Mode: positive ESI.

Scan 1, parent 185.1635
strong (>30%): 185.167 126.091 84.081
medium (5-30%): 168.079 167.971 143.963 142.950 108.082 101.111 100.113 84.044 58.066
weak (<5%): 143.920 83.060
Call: Fragments with one fitting formula: 84.081 C5H10N+, 84.044 C4H6NO+, 83.060 C4H7N2+. RT = 11.7 min

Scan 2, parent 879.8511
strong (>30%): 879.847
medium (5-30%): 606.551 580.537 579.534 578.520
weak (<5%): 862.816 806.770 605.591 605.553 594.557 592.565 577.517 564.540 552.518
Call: Composition C55H111N2O5+; not identified further. Another ion of the same compound would help confirm this. RT = 11.2 min

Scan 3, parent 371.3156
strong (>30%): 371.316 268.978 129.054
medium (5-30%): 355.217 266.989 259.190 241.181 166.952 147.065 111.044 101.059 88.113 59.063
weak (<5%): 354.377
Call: Fragments with one fitting formula: 88.113 C5H14N+. RT = 12.1 min

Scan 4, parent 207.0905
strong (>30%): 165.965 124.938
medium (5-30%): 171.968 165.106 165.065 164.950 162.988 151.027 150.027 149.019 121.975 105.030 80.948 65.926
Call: Probably not a sample metabolite as such: calcium adduct ion, CaC8H18NONa+. Estimated probability 0.67. RT = 12.3 min

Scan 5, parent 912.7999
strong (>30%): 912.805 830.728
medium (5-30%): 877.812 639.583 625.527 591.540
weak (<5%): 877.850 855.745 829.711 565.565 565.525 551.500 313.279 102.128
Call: Best ion formula, uncertain: C58H106NO6+. Estimated probability 0.76. RT = 10.5 min.
Peak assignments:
551.500: C35H67O4+
591.540: C41H69NO+•
830.728: C52H96NO6+ loss of C6H10
855.745: C55H99O6+ loss of C3H7N
912.805: C58H106NO6+ (precursor)

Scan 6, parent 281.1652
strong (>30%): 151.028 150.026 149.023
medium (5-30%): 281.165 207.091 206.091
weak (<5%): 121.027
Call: Best ion formula, uncertain: C16H23O4+. What was isolated is the M+2 isotope of that ion. RT = 11.4 min

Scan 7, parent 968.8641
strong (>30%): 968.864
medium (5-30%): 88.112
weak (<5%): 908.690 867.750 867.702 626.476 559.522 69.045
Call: Best ion formula, uncertain: C62H114NO6+. Estimated probability 0.76. RT = 10.4 min

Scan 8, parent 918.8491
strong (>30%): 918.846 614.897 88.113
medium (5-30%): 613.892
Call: Best ion formula, uncertain: C58H112NO6+. RT = 10.3 min

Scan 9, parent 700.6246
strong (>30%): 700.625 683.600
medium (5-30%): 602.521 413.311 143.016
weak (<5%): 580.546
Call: Tentatively octadecyl 3-(3-octadecoxy-3-oxopropyl)sulfanylpropanoate, CCCCCCCCCCCCCCCCCCOC(=O)CCSCCC(=O)OCCCCCCCCCCCCCCCCCC or a related isomer (C42H82O4S, [M+NH4]+). Estimated probability 0.52. RT = 9.9 min.
Possible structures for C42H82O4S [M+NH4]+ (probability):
octadecyl 3-(3-octadecoxy-3-oxopropyl)sulfanylpropanoate, CCCCCCCCCCCCCCCCCCOC(=O)CCSCCC(=O)OCCCCCCCCCCCCCCCCCC: 0.52
CC(C)CCCCCCCCCCCCCCCOC(=O)CCSCCC(=O)OCCCCCCCCCCCCCCCC(C)C: 0.11
something else: 0.37
Peak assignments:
143.016: C6H7O2S+
580.546: C37H74NOS+ loss of C5H12O3
602.521: C35H72NO4S+ loss of C7H14
683.600: C42H83O4S+ loss of NH3
700.625: C42H86NO4S+ (precursor)

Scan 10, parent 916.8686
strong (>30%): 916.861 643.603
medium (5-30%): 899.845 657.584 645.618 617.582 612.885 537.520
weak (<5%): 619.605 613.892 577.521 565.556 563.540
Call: Ion C59H114NO5+, likely [M+NH4]+ of C59H110O5; structure open. Estimated probability 0.90. RT = 11.2 min.
Peak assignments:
537.520: C35H69O3+
563.540: C37H71O3+
565.556: C37H73O3+
577.521: C37H69O4+
617.582: C41H77O3+
619.605: C41H79O3+
643.603: C43H79O3+
645.618: C43H81O3+
899.845: C59H111O5+ loss of NH3
916.861: C59H114NO5+ (precursor)

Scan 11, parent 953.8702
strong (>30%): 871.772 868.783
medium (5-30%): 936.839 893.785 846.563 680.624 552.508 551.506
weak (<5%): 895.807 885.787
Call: Best ion formula, uncertain: C61H113N2O5+. Another ion of the same compound would help confirm this. Estimated probability 0.61. RT = 10.9 min.
Peak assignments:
680.624: C45H80N2O2+•
868.783: C60H102NO2+ loss of CH11NO3
871.772: C59H101NO3+•
895.807: C59H107O5+ loss of C2H6N2
936.839: C61H110NO5+ loss of NH3

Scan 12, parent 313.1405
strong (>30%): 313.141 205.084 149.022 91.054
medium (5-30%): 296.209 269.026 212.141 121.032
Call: Fragments with one fitting formula: 91.054 C7H7+. RT = 11.0 min

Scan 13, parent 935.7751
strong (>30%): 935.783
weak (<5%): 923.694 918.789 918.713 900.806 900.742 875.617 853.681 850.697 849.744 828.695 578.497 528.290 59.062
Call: Best ion formula, uncertain: C59H103N2O6+. Another ion of the same compound would help confirm this. RT = 9.9 min

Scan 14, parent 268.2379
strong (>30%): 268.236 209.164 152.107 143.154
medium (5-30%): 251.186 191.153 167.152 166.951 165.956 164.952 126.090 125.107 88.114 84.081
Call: Mass differences fit C3H9N to 209.164. Fragments with one fitting formula: 143.154 C8H19N2+, 125.107 C7H13N2+, 84.081 C5H10N+. Candidate ion formulas, none certain: C15H30N3O+ (score 0.12, explains 49%). RT = 12.3 min

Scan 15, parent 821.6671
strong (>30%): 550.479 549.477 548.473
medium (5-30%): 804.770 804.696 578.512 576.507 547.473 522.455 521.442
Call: Composition C51H90NaO6+; not identified further. Another ion of the same compound would help confirm this. RT = 9.8 min

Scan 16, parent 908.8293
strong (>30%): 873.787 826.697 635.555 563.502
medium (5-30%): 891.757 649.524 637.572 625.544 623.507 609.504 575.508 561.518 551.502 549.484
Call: Best ion formula, uncertain: C56H110NO7+. Another ion of the same compound would help confirm this. RT = 10.1 min

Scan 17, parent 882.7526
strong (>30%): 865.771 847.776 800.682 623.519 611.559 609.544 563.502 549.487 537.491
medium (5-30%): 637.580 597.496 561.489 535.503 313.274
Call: Best ion formula, uncertain: C56H100NO6+. Estimated probability 0.87. RT = 10.1 min.
Peak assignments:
313.274: C19H37O3+
537.491: C37H63NO+•
549.487: C35H65O4+
563.502: C36H67O4+
609.544: C38H73O5+
611.559: C38H75O5+
637.580: C43H75NO2+•
800.682: C51H92O6+•

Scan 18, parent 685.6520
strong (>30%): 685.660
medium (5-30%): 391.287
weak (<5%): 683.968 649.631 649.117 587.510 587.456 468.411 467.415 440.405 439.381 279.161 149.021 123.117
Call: Mass differences fit 2 H2O to 649.631. Fragments with one fitting formula: 123.117 C9H15+. RT = 11.7 min

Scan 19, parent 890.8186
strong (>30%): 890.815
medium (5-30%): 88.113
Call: Best ion formula, uncertain: C56H108NO6+. Likely class: Glycerolipids. Estimated probability 0.88. RT = 10.1 min

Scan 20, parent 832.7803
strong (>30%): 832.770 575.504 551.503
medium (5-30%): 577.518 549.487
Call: Best ion formula, uncertain: C53H102NO5+. RT = 10.7 min.
Peak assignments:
549.487: C35H65O4+
551.503: C35H67O4+
575.504: C37H67O4+
577.518: C37H69O4+
832.770: C53H102NO5+ (precursor)

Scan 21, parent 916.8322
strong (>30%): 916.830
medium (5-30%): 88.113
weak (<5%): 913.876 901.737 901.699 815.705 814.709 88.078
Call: Best ion formula, uncertain: C58H110NO6+. Estimated probability 0.67. RT = 10.2 min

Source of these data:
Species: Mus musculus
Method: QTOF positive mode
Genotype: wild type
Material: macrophages
Treatment: adipocyte conditioned medium, palmitate + oleate
Dataset: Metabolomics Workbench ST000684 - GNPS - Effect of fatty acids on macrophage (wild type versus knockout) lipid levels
